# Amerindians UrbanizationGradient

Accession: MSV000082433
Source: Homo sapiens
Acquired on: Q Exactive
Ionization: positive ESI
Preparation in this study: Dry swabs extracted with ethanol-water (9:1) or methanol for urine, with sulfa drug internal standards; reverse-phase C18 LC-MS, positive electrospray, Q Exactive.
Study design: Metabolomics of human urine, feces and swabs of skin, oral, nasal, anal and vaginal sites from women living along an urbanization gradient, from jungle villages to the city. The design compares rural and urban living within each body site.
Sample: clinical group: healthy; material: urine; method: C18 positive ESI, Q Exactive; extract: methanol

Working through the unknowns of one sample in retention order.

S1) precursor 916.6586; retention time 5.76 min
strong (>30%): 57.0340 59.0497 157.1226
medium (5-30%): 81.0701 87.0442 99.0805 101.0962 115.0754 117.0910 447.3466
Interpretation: Tentatively CCCCCCCCC=CCCCCCCCC(=O)OCCOCCOCCOCCOCCOCCOCCOCCOCCOCCOCCOCCOCCOCCO or a related isomer (C46H90O16, [M+NH4]+). A better scan would help confirm this.
Candidates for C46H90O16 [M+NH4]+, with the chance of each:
CCCCCCCCC=CCCCCCCCC(=O)OCCOCCOCCOCCOCCOCCOCCOCCOCCOCCOCCOCCOCCOCCO 0.68
none of these 0.32
Assigned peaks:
447.3466 C28H47O4+
157.1226 C9H17O2+
117.0910 C6H13O2+
115.0754 C6H11O2+
101.0962 C6H13O+
99.0805 C6H11O+
87.0442 C4H7O2+
81.0701 C6H9+
59.0497 C3H7O+
57.0340 C3H5O+

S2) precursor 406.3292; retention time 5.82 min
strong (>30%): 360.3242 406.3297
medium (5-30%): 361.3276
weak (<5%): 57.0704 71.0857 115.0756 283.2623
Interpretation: Tentative composition C23H45NNaO3+.
Assigned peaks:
406.3297 precursor
360.3242 C22H43NNaO+ (CH2O2 lost)

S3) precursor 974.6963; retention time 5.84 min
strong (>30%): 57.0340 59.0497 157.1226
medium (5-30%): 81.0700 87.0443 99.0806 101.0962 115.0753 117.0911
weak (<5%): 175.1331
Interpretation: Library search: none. No formula scored well. Fragments with one fitting formula: 157.1226 C9H17O2+, 117.0911 C6H13O2+, 101.0962 C6H13O+, 99.0806 C6H11O+, 87.0443 C4H7O2+, 81.0700 C6H9+, 59.0497 C3H7O+, 57.0340 C3H5O+.

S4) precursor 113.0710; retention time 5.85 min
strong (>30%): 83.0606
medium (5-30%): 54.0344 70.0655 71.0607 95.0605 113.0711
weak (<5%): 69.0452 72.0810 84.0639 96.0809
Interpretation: C5H9N2O+; most likely C5H8N2O as [M+H]+. No structure assigned.
Assigned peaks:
113.0711 precursor
95.0605 C5H7N2+ (H2O lost)
83.0606 C4H7N2+ (CH2O lost)
71.0607 C3H7N2+ (C2H2O lost)
70.0655 C4H8N+ (HNCO lost)
54.0344 C3H4N+ (C2H5NO lost)

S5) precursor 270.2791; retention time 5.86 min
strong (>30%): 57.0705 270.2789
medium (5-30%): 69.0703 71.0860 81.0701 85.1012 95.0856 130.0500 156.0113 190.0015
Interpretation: Tentative composition C17H36NO+.
Assigned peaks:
270.2789 precursor
95.0856 C7H11+ (C10H25NO lost)
85.1012 C6H13+ (C11H23NO lost)
81.0701 C6H9+ (C11H27NO lost)
71.0860 C5H11+ (C12H25NO lost)
69.0703 C5H9+
57.0705 C4H9+

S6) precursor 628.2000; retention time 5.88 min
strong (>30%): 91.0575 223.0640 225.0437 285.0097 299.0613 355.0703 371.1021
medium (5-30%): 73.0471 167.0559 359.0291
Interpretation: Likely siloxane background ion.

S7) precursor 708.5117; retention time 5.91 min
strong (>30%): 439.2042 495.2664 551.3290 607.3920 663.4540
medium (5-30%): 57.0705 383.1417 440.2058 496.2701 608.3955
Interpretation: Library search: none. No formula scored well. Precursor loses C2H7N to 663.4540. Fragments with one fitting formula: 57.0705 C4H9+.

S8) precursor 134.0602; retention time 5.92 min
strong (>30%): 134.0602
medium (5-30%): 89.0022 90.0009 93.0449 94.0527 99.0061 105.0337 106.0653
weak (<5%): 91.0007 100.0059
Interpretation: C8H8NO+; most likely C8H7NO as [M+H]+. No structure assigned.

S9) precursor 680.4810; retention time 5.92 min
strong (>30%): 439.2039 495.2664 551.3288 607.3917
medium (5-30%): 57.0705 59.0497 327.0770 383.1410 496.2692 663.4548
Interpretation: Likely Tris(2,4-di-tert-butylphenyl)phosphate, CC(C)(C)c1ccc(OP(=O)(Oc2ccc(C(C)(C)C)cc2C(C)(C)C)Oc2ccc(C(C)(C)C)cc2C(C)(C)C)c(C(C)(C)C)c1 (C42H63O4P, [M+NH4]+). Likely class: Organic phosphoric acids and derivatives.
Candidates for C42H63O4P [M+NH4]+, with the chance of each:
Tris(2,4-di-tert-butylphenyl)phosphate, CC(C)(C)c1ccc(OP(=O)(Oc2ccc(C(C)(C)C)cc2C(C)(C)C)Oc2ccc(C(C)(C)C)cc2C(C)(C)C)c(C(C)(C)C)c1 0.86
none of these 0.14
Assigned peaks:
663.4548 C42H64O4P+ (NH3 lost)
607.3917 C38H56O4P+ (C4H11N lost)
551.3288 C34H48O4P+ (C8H19N lost)
495.2664 C30H40O4P+ (C12H27N lost)
439.2039 C26H32O4P+
383.1410 C22H24O4P+
327.0770 C18H16O4P+
59.0497 C3H7O+
57.0705 C4H9+

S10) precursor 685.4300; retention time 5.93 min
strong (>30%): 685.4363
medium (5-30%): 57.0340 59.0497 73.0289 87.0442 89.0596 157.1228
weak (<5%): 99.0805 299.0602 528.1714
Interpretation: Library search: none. No formula scored well. Fragments with one fitting formula: 157.1228 C9H17O2+, 89.0596 C4H9O2+, 87.0442 C4H7O2+, 73.0289 C3H5O2+, 59.0497 C3H7O+, 57.0340 C3H5O+. Possible markers: 89.0596 (polyethylene glycol unit).

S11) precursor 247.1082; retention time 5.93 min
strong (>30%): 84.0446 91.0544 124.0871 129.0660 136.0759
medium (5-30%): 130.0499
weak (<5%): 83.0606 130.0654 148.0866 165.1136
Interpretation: Likely Antineoplaston A10, O=C1CCC(NC(=O)Cc2ccccc2)C(=O)N1 (C13H14N2O3, [M+H]+). Likely class: Carboxylic acids and derivatives.
Candidates, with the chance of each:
Antineoplaston A10, O=C1CCC(NC(=O)Cc2ccccc2)C(=O)N1 as [M+H]+ 0.78
Phenylacetylglutamine, NC(=O)CCC(NC(=O)Cc1ccccc1)C(=O)O as [M+H-H2O]+ 0.14
none of these 0.08
Assigned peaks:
136.0759 C8H10NO+ (C5H5NO2 lost)
130.0499 C5H8NO3+ (C8H7N lost)
129.0660 C5H9N2O2+ (C8H6O lost)
91.0544 C7H7+ benzyl/tropylium
84.0446 C4H6NO+ (C9H9NO2 lost)
83.0606 C4H7N2+ (C9H8O3 lost)

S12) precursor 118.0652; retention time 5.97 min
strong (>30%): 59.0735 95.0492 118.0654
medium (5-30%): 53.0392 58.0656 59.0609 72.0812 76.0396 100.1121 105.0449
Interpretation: Ion formula C8H8N+; adduct and structure open.

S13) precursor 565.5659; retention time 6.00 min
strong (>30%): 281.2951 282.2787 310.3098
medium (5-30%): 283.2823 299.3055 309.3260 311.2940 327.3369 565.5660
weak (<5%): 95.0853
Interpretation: [M+H]+ of C36H72N2O2; probably N-[2-(hexadecanoylamino)ethyl]octadecanamide, CCCCCCCCCCCCCCCCCC(=O)NCCNC(=O)CCCCCCCCCCCCCCC or a near isomer. Likely class: Fatty Acyls.
Candidates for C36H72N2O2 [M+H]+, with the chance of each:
N-[2-(hexadecanoylamino)ethyl]octadecanamide, CCCCCCCCCCCCCCCCCC(=O)NCCNC(=O)CCCCCCCCCCCCCCC 0.73
none of these 0.27
Assigned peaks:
565.5660 precursor
327.3369 C20H43N2O+
311.2940 C20H39O2+
310.3098 C20H40NO+
309.3260 C20H41N2+
299.3055 C18H39N2O+
282.2787 C18H36NO+
281.2951 C18H37N2+

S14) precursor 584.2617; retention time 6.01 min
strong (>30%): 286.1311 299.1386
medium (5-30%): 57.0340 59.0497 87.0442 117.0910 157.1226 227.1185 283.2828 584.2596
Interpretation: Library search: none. No formula scored well. Fragments with one fitting formula: 157.1226 C9H17O2+, 87.0442 C4H7O2+, 59.0497 C3H7O+, 57.0340 C3H5O+.

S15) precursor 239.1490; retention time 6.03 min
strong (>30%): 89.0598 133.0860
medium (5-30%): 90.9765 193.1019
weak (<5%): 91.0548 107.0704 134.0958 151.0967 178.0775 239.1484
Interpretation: Likely pentaethylene glycol, OCCOCCOCCOCCOCCO (C10H22O6, [M+H]+). Likely class: Organooxygen compounds.
Candidates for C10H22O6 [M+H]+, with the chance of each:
pentaethylene glycol, OCCOCCOCCOCCOCCO 0.83
none of these 0.17
Assigned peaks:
239.1484 precursor
133.0860 C6H13O3+ (C4H10O3 lost)
91.0548 C7H7+ (C3H16O6 lost)
89.0598 C4H9O2+ (C6H14O4 lost)

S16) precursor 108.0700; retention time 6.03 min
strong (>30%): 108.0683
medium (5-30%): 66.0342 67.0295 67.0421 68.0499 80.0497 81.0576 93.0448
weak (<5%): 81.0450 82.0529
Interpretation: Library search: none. No formula scored well. Fragments with one fitting formula: 93.0448 C5H5N2+, 81.0450 C4H5N2+, 80.0497 C5H6N+, 68.0499 C4H6N+, 67.0295 C3H3N2+, 66.0342 C4H4N+.

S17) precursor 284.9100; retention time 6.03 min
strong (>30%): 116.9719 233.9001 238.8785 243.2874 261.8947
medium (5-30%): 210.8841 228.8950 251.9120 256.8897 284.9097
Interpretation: Likely inorganic or metal-containing ion.

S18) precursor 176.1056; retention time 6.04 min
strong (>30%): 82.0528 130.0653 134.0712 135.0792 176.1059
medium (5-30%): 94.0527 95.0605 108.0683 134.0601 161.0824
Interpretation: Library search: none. No formula scored well. Fragments with one fitting formula: 161.0824 C8H9N4+, 134.0712 C7H8N3+, 130.0653 C9H8N+. Possible markers: 130.0653 (indole methylene).

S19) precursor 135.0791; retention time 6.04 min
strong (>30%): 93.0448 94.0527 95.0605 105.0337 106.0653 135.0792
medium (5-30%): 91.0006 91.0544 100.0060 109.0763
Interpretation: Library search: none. No formula scored well. Fragments with one fitting formula: 106.0653 C7H8N+, 95.0605 C5H7N2+, 93.0448 C5H5N2+, 91.0544 C7H7+. Possible markers: 91.0544 (benzyl or tropylium).

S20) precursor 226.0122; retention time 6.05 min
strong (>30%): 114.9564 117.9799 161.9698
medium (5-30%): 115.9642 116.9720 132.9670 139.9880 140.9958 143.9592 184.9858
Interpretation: Likely inorganic or metal-containing ion.

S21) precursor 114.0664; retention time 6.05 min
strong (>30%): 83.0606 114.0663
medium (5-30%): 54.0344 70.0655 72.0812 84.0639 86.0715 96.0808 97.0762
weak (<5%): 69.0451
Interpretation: C4H8N3O+; most likely C4H7N3O as [M+H]+. No structure assigned.

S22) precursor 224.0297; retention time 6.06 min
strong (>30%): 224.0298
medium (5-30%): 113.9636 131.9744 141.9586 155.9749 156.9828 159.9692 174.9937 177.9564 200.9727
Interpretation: Likely inorganic or metal-containing ion.

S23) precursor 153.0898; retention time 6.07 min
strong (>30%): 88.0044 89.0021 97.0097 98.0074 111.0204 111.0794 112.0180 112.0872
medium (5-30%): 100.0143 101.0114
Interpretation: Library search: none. No formula scored well. Precursor loses C2H2O to 111.0794.

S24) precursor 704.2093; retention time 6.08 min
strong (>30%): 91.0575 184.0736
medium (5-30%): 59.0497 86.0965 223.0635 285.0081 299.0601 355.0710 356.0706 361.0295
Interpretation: Likely siloxane background ion. A better scan would help confirm this.

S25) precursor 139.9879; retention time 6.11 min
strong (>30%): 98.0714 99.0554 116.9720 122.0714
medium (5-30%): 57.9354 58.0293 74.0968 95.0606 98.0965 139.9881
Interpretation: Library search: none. No formula scored well.

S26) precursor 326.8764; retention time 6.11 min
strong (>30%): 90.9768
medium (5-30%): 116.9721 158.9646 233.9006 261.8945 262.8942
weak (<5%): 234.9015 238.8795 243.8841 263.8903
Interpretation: Likely inorganic or metal-containing ion.

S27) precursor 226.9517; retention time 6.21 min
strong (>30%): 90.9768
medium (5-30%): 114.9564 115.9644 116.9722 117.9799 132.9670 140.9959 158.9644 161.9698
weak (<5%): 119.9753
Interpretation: Likely inorganic or metal-containing ion.

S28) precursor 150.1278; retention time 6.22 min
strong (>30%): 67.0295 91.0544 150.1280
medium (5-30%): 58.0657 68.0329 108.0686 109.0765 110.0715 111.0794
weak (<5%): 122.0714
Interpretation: Ion formula C10H16N+; adduct and structure open.

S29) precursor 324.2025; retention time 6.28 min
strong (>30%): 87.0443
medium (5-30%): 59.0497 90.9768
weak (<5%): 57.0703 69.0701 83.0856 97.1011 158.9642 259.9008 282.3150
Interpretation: C14H30NO7+; most likely C14H26O7 as [M+NH4]+. No structure assigned.
Assigned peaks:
87.0443 C4H7O2+
59.0497 C3H7O+

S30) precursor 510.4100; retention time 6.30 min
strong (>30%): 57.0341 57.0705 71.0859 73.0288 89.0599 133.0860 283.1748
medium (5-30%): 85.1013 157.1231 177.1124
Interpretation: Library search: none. No formula scored well. Fragments with one fitting formula: 157.1231 C9H17O2+, 133.0860 C6H13O3+, 89.0599 C4H9O2+, 85.1013 C6H13+, 73.0288 C3H5O2+, 71.0859 C5H11+, 57.0705 C4H9+, 57.0341 C3H5O+. Possible markers: 133.0860 (polyethylene glycol unit), 89.0599 (polyethylene glycol unit).

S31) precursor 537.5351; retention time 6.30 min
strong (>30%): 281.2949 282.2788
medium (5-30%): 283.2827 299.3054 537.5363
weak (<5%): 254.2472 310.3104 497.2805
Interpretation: Tentatively N-[2-(hexadecanoylamino)ethyl]hexadecanamide, CCCCCCCCCCCCCCCC(=O)NCCNC(=O)CCCCCCCCCCCCCCC or a related isomer (C34H68N2O2, [M+H]+). Likely class: Fatty Acyls.
Candidates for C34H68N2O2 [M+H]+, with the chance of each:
N-[2-(hexadecanoylamino)ethyl]hexadecanamide, CCCCCCCCCCCCCCCC(=O)NCCNC(=O)CCCCCCCCCCCCCCC 0.68
none of these 0.32
Assigned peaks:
537.5363 precursor
299.3054 C18H39N2O+
282.2788 C18H36NO+
281.2949 C18H37N2+

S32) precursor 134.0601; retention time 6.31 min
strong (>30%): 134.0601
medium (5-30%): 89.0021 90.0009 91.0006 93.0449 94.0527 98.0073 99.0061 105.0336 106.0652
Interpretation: C8H8NO+; most likely C8H7NO as [M+H]+. No structure assigned.

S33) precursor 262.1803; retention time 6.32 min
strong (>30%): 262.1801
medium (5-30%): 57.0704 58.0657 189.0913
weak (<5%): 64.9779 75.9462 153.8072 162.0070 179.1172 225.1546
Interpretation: Tentative composition C16H24NO2+.
Assigned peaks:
262.1801 precursor
189.0913 C12H13O2+ (C4H11N lost)
58.0657 C3H8N+
57.0704 C4H9+

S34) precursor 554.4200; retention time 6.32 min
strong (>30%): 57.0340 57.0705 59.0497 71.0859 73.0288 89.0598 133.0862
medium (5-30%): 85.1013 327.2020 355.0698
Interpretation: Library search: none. No formula scored well. Fragments with one fitting formula: 133.0862 C6H13O3+, 89.0598 C4H9O2+, 85.1013 C6H13+, 73.0288 C3H5O2+, 71.0859 C5H11+, 59.0497 C3H7O+, 57.0705 C4H9+, 57.0340 C3H5O+. Possible markers: 133.0862 (polyethylene glycol unit), 89.0598 (polyethylene glycol unit).
